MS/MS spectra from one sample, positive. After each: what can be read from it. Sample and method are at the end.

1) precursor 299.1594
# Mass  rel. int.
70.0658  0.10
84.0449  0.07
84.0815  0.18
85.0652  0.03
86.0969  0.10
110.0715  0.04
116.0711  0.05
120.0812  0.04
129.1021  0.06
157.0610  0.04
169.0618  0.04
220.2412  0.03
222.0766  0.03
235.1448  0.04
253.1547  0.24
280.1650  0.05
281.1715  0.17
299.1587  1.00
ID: Precursor loses CH2O2 to 253.1547, CH2O2 + H2O to 235.1448. Small ions: 157.0610 C6H9N2O3+, 129.1021 C6H13N2O+, 120.0812 C8H10N+, 116.0711 C5H10NO2+, 110.0715 C5H8N3+, 86.0969 C5H12N+, 85.0652 C5H9O+, 84.0815 C5H10N+, 84.0449 C4H6NO+, 70.0658 C4H8N+. Commonly read as 120.0812 (phenylalanine immonium), 110.0715 (histidine immonium), 86.0969 (leucine or isoleucine immonium), though other structures fit. Retention time: 0.6 min.

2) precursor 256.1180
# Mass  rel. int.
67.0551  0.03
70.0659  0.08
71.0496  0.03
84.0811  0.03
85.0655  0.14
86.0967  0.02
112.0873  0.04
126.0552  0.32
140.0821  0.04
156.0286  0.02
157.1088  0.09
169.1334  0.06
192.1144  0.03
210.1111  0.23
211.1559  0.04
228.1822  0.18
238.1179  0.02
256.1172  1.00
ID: Best ion formula, uncertain: C12H18NO5+. Retention time: 0.6 min.

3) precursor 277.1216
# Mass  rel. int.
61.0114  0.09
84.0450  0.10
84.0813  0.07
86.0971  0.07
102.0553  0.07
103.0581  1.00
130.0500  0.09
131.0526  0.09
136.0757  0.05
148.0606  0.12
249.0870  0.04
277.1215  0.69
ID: Ranked ion formulas (unconfirmed): C11H21N2O4S+ 0.89. If right, neutral C11H20N2O4S, [M+H]+. Under C11H21N2O4S+: fragments: 148.0606 C5H10NO4+, 136.0757 C8H10NO+, 131.0526 C6H11OS+, 130.0500 C5H8NO3+, 103.0581 C5H11S+, 102.0553 C4H8NO2+, 86.0971 C5H12N+, 84.0813 C5H10N+, 84.0450 C4H6NO+, 61.0114 C2H5S+. Retention time: 0.7 min.

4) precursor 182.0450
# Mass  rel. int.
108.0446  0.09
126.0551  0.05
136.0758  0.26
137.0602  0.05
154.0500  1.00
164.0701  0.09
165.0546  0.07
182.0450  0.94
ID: Ion C8H8NO4+, likely [M+H]+ of C8H7NO4; structure open. Class: Pyridines and derivatives. Retention time: 0.8 min.
Assigned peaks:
- 108.0446: C6H6NO+
- 126.0551: C6H8NO2+
- 154.0500: C7H8NO3+
- 182.0450: precursor

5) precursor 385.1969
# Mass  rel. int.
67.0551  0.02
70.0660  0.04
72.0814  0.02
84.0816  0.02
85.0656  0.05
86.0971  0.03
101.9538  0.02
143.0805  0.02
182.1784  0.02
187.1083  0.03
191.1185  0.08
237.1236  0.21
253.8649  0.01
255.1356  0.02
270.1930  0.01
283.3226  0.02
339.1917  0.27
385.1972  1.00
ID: Precursor loses CH2O2 to 339.1917. Ranked ion formulas (unconfirmed): C18H29N2O7+ 0.93. If right, neutral C18H28N2O7, [M+H]+. Under C18H29N2O7+: assigned ions: 339.1917 C17H27N2O5+, 237.1236 C12H17N2O3+, 191.1185 C11H15N2O+, 187.1083 C8H15N2O3+, 86.0971 C5H12N+, 85.0656 C5H9O+, 84.0816 C5H10N+, 72.0814 C4H10N+, 70.0660 C4H8N+, 67.0551 C5H7+. Retention time: 0.8 min.

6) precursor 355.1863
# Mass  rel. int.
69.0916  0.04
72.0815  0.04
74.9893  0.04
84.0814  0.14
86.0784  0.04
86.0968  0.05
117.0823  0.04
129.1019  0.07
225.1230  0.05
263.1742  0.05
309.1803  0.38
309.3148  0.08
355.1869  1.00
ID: Best ion formula, uncertain: C17H27N2O6+. Retention time: 0.8 min.

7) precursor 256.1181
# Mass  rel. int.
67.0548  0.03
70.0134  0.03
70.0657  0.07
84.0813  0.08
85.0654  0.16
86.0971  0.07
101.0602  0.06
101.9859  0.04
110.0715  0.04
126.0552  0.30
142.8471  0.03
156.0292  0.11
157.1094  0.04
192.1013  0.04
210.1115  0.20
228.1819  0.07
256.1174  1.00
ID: Best ion formula, uncertain: C12H18NO5+. Retention time: 0.9 min.
Assigned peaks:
- 67.0548: C5H7+
- 70.0657: C4H8N+
- 84.0813: C5H10N+
- 85.0654: C5H9O+
- 86.0971: C5H12N+
- 101.0602: C5H9O2+
- 126.0552: C6H8NO2+
- 156.0292: C6H6NO4+
- 256.1174: precursor

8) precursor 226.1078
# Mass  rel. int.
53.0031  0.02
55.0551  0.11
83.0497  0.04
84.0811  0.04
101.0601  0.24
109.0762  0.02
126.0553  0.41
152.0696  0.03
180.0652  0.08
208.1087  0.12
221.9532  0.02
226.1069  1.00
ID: Best ion formula, uncertain: C11H16NO4+. Retention time: 0.9 min.
Assigned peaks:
- 53.0031: C3HO+
- 55.0551: C4H7+
- 83.0497: C5H7O+
- 84.0811: C5H10N+
- 101.0601: C5H9O2+
- 126.0553: C6H8NO2+
- 180.0652: C9H10NO3+
- 226.1069: precursor
Possible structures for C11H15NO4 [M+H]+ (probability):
- 5-(3-hydroxy-2-methyl-4-oxo-1-pyridinyl)pentanoic acid, Cc1c(O)c(=O)ccn1CCCCC(=O)O 27%
- something else 73%

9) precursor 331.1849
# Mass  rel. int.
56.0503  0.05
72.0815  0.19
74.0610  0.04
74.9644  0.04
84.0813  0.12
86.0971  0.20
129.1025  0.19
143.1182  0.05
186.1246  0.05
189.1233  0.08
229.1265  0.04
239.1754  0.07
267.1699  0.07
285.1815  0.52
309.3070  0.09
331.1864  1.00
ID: Precursor loses CH2O2 + H2O to 267.1699. Small ions: 143.1182 C7H15N2O+, 129.1025 C6H13N2O+, 86.0971 C5H12N+, 84.0813 C5H10N+, 72.0815 C4H10N+. Commonly read as 86.0971 (leucine or isoleucine immonium), 84.0813 (lysine or pipecolate immonium), though other structures fit. Retention time: 0.9 min.

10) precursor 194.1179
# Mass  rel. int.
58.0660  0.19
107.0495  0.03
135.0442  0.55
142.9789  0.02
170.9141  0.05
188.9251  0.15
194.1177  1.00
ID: [M]+ of C11H16NO2; best candidate, uncertain: (4-carboxyphenyl)methyl-trimethylazanium, C[N+](C)(C)Cc1ccc(C(=O)O)cc1. Retention time: 1.1 min.
Assigned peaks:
- 58.0660: C3H8N+
- 107.0495: C7H7O+
- 135.0442: C8H7O2+
- 194.1177: precursor
Possible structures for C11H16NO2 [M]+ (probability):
- (4-carboxyphenyl)methyl-trimethylazanium, C[N+](C)(C)Cc1ccc(C(=O)O)cc1 67%
- (3-carboxyphenyl)methyl-trimethylazanium, C[N+](C)(C)Cc1cccc(C(=O)O)c1 3%
- something else 30%

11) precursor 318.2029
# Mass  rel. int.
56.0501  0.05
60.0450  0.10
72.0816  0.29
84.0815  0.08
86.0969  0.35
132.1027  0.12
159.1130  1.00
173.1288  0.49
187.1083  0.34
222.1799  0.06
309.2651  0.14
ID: Tentatively Ser-Val-Leu, CC(C)CC(NC(=O)C(NC(=O)C(N)CO)C(C)C)C(=O)O or a related isomer (C14H27N3O5, [M+H]+). Class: Carboxylic acids and derivatives. Retention time: 1.7 min.
Assigned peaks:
- 56.0501: C3H6N+
- 60.0450: C2H6NO+
- 72.0816: C4H10N+
- 84.0815: C5H10N+
- 86.0969: C5H12N+
- 132.1027: C6H14NO2+
- 159.1130: C7H15N2O2+
- 173.1288: C8H17N2O2+
- 187.1083: C8H15N2O3+
Possible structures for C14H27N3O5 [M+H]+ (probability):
- Ser-Val-Ile, CCC(C)C(NC(=O)C(NC(=O)C(N)CO)C(C)C)C(=O)O 20%
- Ser-Val-Leu, CC(C)CC(NC(=O)C(NC(=O)C(N)CO)C(C)C)C(=O)O 15%
- Ser-Leu-Val, CC(C)CC(NC(=O)C(N)CO)C(=O)NC(C(=O)O)C(C)C 7%
- something else 58%

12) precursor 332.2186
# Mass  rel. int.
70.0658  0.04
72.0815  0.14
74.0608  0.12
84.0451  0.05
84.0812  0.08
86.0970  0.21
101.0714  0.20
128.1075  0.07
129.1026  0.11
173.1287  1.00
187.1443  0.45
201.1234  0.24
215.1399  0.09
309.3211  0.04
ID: Ion C15H30N3O5+, likely [M+H]+ of C15H29N3O5; structure open. Retention time: 1.9 min.
Assigned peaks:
- 70.0658: C4H8N+
- 72.0815: C4H10N+
- 74.0608: C3H8NO+
- 84.0451: C4H6NO+
- 84.0812: C5H10N+
- 86.0970: C5H12N+
- 101.0714: C4H9N2O+
- 128.1075: C7H14NO+
- 129.1026: C6H13N2O+
- 173.1287: C8H17N2O2+
- 187.1443: C9H19N2O2+
- 201.1234: C9H17N2O3+
- 215.1399: C10H19N2O3+
Possible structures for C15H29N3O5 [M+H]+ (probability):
- Thr-Val-Leu, CC(C)CC(NC(=O)C(NC(=O)C(N)C(C)O)C(C)C)C(=O)O 20%
- Thr-Val-Ile, CCC(C)C(NC(=O)C(NC(=O)C(N)C(C)O)C(C)C)C(=O)O 14%
- something else 66%

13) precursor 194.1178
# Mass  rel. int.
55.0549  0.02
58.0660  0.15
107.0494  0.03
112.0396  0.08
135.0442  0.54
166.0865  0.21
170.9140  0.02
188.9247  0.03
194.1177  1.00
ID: Tentatively (4-carboxyphenyl)methyl-trimethylazanium, C[N+](C)(C)Cc1ccc(C(=O)O)cc1 or a related isomer (C11H16NO2, [M]+). Retention time: 2.0 min.
Assigned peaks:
- 55.0549: C4H7+
- 58.0660: C3H8N+
- 107.0494: C7H7O+
- 112.0396: C5H6NO2+
- 135.0442: C8H7O2+
- 166.0865: C9H12NO2+
- 194.1177: precursor
Possible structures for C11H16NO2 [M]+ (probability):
- (4-carboxyphenyl)methyl-trimethylazanium, C[N+](C)(C)Cc1ccc(C(=O)O)cc1 33%
- (3-carboxyphenyl)methyl-trimethylazanium, C[N+](C)(C)Cc1cccc(C(=O)O)c1 6%
- something else 61%

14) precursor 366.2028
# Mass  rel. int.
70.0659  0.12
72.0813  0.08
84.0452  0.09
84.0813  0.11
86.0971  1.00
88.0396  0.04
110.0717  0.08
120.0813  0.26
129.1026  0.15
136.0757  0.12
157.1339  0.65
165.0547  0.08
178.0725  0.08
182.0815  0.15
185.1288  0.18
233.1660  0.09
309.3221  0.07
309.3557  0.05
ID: Tentatively Ala-Ile-Tyr, CCC(C)C(NC(=O)C(C)N)C(=O)NC(Cc1ccc(O)cc1)C(=O)O or a related isomer (C18H27N3O5, [M+H]+). Class: Polypeptides. Retention time: 2.0 min.
Assigned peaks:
- 70.0659: C4H8N+
- 72.0813: C4H10N+
- 84.0452: C4H6NO+
- 84.0813: C5H10N+
- 86.0971: C5H12N+
- 88.0396: C3H6NO2+
- 110.0717: C5H8N3+
- 120.0813: C8H10N+
- 129.1026: C6H13N2O+
- 136.0757: C8H10NO+
- 157.1339: C8H17N2O+
- 165.0547: C9H9O3+
- 182.0815: C9H12NO3+
- 185.1288: C9H17N2O2+
- 233.1660: C14H21N2O+
Possible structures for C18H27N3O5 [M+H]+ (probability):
- Ile-Ala-Tyr, CCC(C)C(N)C(=O)NC(C)C(=O)NC(Cc1ccc(O)cc1)C(=O)O 17%
- Ala-Ile-Tyr, CCC(C)C(NC(=O)C(C)N)C(=O)NC(Cc1ccc(O)cc1)C(=O)O 10%
- Leu-Ala-Tyr, CC(C)CC(N)C(=O)NC(C)C(=O)NC(Cc1ccc(O)cc1)C(=O)O 6%
- something else 67%

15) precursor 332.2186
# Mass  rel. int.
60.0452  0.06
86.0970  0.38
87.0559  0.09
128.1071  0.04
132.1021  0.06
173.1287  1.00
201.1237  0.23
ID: Tentatively Ser-Ile-Leu, CCC(C)C(NC(=O)C(N)CO)C(=O)NC(CC(C)C)C(=O)O or a related isomer (C15H29N3O5, [M+H]+). Retention time: 2.5 min.
Assigned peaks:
- 60.0452: C2H6NO+
- 86.0970: C5H12N+
- 87.0559: C3H7N2O+
- 128.1071: C7H14NO+
- 132.1021: C6H14NO2+
- 173.1287: C8H17N2O2+
- 201.1237: C9H17N2O3+
Possible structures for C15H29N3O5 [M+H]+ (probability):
- Ser-Ile-Ile, CCC(C)C(NC(=O)C(NC(=O)C(N)CO)C(C)CC)C(=O)O 16%
- Ser-Ile-Leu, CCC(C)C(NC(=O)C(N)CO)C(=O)NC(CC(C)C)C(=O)O 10%
- Ser-Leu-Leu, CC(C)CC(NC(=O)C(CC(C)C)NC(=O)C(N)CO)C(=O)O 4%
- Ser-Leu-Ile, CCC(C)C(NC(=O)C(CC(C)C)NC(=O)C(N)CO)C(=O)O 4%
- something else 66%

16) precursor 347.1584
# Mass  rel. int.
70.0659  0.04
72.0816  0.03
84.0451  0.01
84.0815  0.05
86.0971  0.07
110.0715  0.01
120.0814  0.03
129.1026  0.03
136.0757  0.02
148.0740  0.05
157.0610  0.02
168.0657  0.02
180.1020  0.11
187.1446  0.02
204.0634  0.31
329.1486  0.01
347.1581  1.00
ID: Small ions: 168.0657 C8H10NO3+, 136.0757 C8H10NO+, 129.1026 C6H13N2O+, 120.0814 C8H10N+, 86.0971 C5H12N+, 84.0815 C5H10N+. Commonly read as 86.0971 (leucine or isoleucine immonium), 84.0815 (lysine or pipecolate immonium), though other structures fit. Retention time: 2.6 min.

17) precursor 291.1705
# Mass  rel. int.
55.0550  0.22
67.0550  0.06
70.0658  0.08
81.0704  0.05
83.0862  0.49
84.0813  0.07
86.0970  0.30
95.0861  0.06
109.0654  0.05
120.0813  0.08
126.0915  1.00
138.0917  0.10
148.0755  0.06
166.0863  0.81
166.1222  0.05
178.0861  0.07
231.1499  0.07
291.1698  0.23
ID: Best ion formula, uncertain: C16H23N2O3+. Retention time: 2.9 min.
Assigned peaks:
- 55.0550: C4H7+
- 67.0550: C5H7+
- 70.0658: C4H8N+
- 81.0704: C6H9+
- 83.0862: C6H11+
- 84.0813: C5H10N+
- 86.0970: C5H12N+
- 95.0861: C7H11+
- 109.0654: C7H9O+
- 120.0813: C8H10N+
- 126.0915: C7H12NO+
- 138.0917: C8H12NO+
- 148.0755: C9H10NO+
- 166.0863: C9H12NO2+
- 166.1222: C10H16NO+
- 178.0861: C10H12NO2+
- 231.1499: C14H19N2O+
- 291.1698: precursor

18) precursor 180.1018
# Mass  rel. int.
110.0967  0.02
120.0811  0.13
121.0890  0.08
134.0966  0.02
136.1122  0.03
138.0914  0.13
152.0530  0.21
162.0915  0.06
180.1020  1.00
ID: The ion is C10H14NO2+. Retention time: 3.2 min.
Assigned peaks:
- 110.0967: C7H12N+
- 120.0811: C8H10N+
- 121.0890: C8H11N+•
- 134.0966: C9H12N+
- 136.1122: C9H14N+
- 138.0914: C8H12NO+
- 162.0915: C10H12NO+
- 180.1020: precursor

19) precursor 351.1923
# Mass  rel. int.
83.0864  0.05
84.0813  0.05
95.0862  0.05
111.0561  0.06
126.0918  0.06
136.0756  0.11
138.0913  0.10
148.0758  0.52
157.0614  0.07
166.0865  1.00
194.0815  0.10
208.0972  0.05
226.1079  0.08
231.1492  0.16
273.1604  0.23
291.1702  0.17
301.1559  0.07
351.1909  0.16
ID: Best ion formula, uncertain: C18H27N2O5+. Retention time: 3.2 min.
Assigned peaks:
- 83.0864: C6H11+
- 84.0813: C5H10N+
- 95.0862: C7H11+
- 111.0561: C5H7N2O+
- 126.0918: C7H12NO+
- 136.0756: C8H10NO+
- 138.0913: C8H12NO+
- 148.0758: C9H10NO+
- 157.0614: C6H9N2O3+
- 166.0865: C9H12NO2+
- 194.0815: C10H12NO3+
- 208.0972: C11H14NO3+
- 226.1079: C11H16NO4+
- 231.1492: C14H19N2O+
- 273.1604: C16H21N2O2+
- 291.1702: C16H23N2O3+
- 301.1559: C17H21N2O3+
- 351.1909: precursor

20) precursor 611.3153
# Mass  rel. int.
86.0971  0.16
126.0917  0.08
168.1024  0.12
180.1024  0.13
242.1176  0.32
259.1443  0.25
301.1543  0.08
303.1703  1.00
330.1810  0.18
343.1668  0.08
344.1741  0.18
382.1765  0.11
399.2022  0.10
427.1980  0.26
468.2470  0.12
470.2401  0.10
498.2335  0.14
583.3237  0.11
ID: Small ions: 168.1024 C9H14NO2+, 126.0917 C7H12NO+, 86.0971 C5H12N+. Commonly read as 86.0971 (leucine or isoleucine immonium), though other structures fit. Retention time: 3.5 min.

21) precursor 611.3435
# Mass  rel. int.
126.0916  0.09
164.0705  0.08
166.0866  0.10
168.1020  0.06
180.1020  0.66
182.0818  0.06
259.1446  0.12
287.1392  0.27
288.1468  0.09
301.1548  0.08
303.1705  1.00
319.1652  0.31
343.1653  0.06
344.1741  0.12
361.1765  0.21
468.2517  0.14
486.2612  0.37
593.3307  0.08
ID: Ion C33H47N4O7+, likely [M+H]+ of C33H46N4O7; structure open. Retention time: 3.6 min.
Assigned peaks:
- 126.0916: C7H12NO+
- 164.0705: C9H10NO2+
- 166.0866: C9H12NO2+
- 168.1020: C9H14NO2+
- 180.1020: C10H14NO2+
- 182.0818: C9H12NO3+
- 259.1446: C15H19N2O2+
- 287.1392: C16H19N2O3+
- 301.1548: C17H21N2O3+
- 303.1705: C17H23N2O3+
- 319.1652: C17H23N2O4+
- 343.1653: C19H23N2O4+
- 344.1741: C19H24N2O4+•
- 361.1765: C19H25N2O5+
- 486.2612: C26H36N3O6+

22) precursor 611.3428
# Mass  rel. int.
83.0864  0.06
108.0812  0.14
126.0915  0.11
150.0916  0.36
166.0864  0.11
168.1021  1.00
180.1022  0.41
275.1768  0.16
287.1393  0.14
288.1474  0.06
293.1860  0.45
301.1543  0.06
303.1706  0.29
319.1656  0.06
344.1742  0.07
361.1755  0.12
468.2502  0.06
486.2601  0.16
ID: Ion C33H47N4O7+, likely [M+H]+ of C33H46N4O7; structure open. Class: Tetrapyrroles and derivatives. Retention time: 3.9 min.
Assigned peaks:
- 83.0864: C6H11+
- 108.0812: C7H10N+
- 126.0915: C7H12NO+
- 150.0916: C9H12NO+
- 166.0864: C9H12NO2+
- 168.1021: C9H14NO2+
- 180.1022: C10H14NO2+
- 275.1768: C16H23N2O2+
- 287.1393: C16H19N2O3+
- 293.1860: C16H25N2O3+
- 301.1543: C17H21N2O3+
- 303.1706: C17H23N2O3+
- 319.1656: C17H23N2O4+
- 361.1755: C19H25N2O5+
- 468.2502: C26H34N3O5+
- 486.2601: C26H36N3O6+

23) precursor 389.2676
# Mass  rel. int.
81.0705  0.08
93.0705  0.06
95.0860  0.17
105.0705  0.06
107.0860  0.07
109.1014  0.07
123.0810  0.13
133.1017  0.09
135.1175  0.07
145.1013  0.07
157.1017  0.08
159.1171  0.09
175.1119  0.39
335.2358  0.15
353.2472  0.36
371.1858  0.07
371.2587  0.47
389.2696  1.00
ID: Ion C24H37O4+, likely [M+H]+ of C24H36O4; structure open. Class: Steroids and steroid derivatives. Retention time: 3.9 min.
Assigned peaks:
- 81.0705: C6H9+
- 93.0705: C7H9+
- 95.0860: C7H11+
- 105.0705: C8H9+
- 107.0860: C8H11+
- 109.1014: C8H13+
- 123.0810: C8H11O+
- 133.1017: C10H13+
- 135.1175: C10H15+
- 145.1013: C11H13+
- 157.1017: C12H13+
- 159.1171: C12H15+
- 175.1119: C12H15O+
- 353.2472: C24H33O2+
- 371.2587: C24H35O3+
- 389.2696: precursor
Possible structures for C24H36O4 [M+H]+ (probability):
- 3beta-Hydroxy-7-oxochol-5-en-24-oic Acid, CC(CCC(=O)O)C1CCC2C3C(=O)C=C4CC(O)CCC4(C)C3CCC12C 11%
- 3,6-Diketocholanic acid, CC(CCC(=O)O)C1CCC2C3CC(=O)C4CC(=O)CCC4(C)C3CCC12C 7%
- 3beta-Hydroxy-11-oxo-5beta-chol-8-en-24-oic Acid, CC(CCC(=O)O)C1CCC2C3=C(C(=O)CC21C)C1(C)CCC(O)CC1CC3 6%
- something else 76%

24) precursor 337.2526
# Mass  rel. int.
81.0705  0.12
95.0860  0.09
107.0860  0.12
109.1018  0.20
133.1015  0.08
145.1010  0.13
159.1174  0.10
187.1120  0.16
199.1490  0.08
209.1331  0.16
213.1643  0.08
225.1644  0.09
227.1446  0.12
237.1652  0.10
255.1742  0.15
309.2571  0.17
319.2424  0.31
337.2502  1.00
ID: Precursor loses H2O to 319.2424. Small ions: 159.1174 C12H15+, 145.1010 C11H13+, 133.1015 C10H13+, 109.1018 C8H13+, 107.0860 C8H11+, 95.0860 C7H11+, 81.0705 C6H9+. Retention time: 4.7 min.

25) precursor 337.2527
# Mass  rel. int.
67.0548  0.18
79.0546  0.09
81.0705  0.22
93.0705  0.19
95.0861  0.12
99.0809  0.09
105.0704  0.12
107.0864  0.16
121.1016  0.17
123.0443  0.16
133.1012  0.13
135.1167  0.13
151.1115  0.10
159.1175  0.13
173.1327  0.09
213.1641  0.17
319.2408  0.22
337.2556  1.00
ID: Small ions: 173.1327 C13H17+, 159.1175 C12H15+, 135.1167 C10H15+, 133.1012 C10H13+, 123.0443 C7H7O2+, 121.1016 C9H13+, 107.0864 C8H11+, 105.0704 C8H9+, 99.0809 C6H11O+, 95.0861 C7H11+, 93.0705 C7H9+, 81.0705 C6H9+, 79.0546 C6H7+, 67.0548 C5H7+. Retention time: 5.0 min.

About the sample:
Species: Homo sapiens
Mass spectrometer: Q Exactive
Material: feces
Method: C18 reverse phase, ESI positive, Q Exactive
Extract: methanol-water (1:1)
Treatment: anti-inflammatory diet
Time: visit T2
Clinical group: rheumatoid arthritis
Title: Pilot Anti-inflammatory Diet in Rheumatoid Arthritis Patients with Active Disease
Keywords: rheumatoid arthritis, diet
MassIVE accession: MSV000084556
